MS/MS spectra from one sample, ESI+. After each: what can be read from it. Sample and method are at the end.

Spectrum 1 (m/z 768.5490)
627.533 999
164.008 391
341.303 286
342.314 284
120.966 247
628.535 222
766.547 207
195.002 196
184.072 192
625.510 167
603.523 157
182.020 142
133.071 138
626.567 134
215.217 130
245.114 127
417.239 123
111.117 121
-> Neutral losses: C2H8NO4P to 627.533. Ion formula probably C43H79NO8P+. Estimated probability 0.57. Eluted at 10.9 min.

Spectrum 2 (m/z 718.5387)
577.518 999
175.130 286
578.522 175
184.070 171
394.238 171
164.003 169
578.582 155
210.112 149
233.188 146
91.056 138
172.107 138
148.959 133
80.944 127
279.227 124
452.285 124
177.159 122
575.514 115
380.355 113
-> Neutral losses: C2H8NO4P to 577.518. The ion is C39H77NO8P+. Eluted at 11.9 min.

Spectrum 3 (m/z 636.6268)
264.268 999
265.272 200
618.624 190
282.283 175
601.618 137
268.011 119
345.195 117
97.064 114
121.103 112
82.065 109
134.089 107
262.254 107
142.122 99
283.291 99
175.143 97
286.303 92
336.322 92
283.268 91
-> Probably Cer 41:1;O2, C41H81NO3, as [M+H]+. Estimated probability 0.74. Eluted at 10.5 min.

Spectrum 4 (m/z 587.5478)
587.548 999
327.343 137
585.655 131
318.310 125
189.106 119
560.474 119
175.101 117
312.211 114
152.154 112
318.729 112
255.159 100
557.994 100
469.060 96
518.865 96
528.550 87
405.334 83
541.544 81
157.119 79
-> Neutral losses: CH2O2 to 541.544. Ion formula probably C36H72N2NaO2+. This ion alone may not settle the call. Eluted at 11.3 min.

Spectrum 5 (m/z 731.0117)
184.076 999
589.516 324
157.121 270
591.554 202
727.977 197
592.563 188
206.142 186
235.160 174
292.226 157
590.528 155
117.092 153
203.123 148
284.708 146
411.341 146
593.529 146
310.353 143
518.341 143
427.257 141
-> Low-mass fragments fit 117.092 C6H13O2+. No confident formula. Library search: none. Eluted at 10.8 min.

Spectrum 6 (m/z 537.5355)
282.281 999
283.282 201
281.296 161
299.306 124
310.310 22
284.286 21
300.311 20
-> Tentatively N-[2-(hexadecanoylamino)ethyl]hexadecanamide, CCCCCCCCCCCCCCCC(=O)NCCNC(=O)CCCCCCCCCCCCCCC or a related isomer (C34H68N2O2, [M+H]+). Estimated probability 0.68. Eluted at 10.5 min.
Chance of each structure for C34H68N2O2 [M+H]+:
  0.68 N-[2-(hexadecanoylamino)ethyl]hexadecanamide, CCCCCCCCCCCCCCCC(=O)NCCNC(=O)CCCCCCCCCCCCCCC
  0.32 not listed

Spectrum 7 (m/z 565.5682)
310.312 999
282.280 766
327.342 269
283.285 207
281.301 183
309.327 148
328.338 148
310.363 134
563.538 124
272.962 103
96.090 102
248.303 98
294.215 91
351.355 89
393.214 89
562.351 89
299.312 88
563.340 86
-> Ion formula probably C36H73N2O2+. Estimated probability 0.62. Eluted at 10.9 min.
Chance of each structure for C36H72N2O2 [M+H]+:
  0.20 N-[2-(hexadecanoylamino)ethyl]octadecanamide, CCCCCCCCCCCCCCCCCC(=O)NCCNC(=O)CCCCCCCCCCCCCCC
  0.14 N-[4-(hexadecanoylamino)butyl]hexadecanamide, CCCCCCCCCCCCCCCC(=O)NCCCCNC(=O)CCCCCCCCCCCCCCC
  0.66 not listed

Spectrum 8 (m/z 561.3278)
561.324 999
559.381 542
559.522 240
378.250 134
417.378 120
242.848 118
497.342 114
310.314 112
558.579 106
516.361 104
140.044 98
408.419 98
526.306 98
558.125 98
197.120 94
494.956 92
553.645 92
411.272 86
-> Low-mass fragments fit 140.044 C5H6N3O2+. No confident formula. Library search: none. Eluted at 12.6 min.

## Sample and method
Acquired on: maXis
Run type: blank
Title: CF Strains ASM Media
Repository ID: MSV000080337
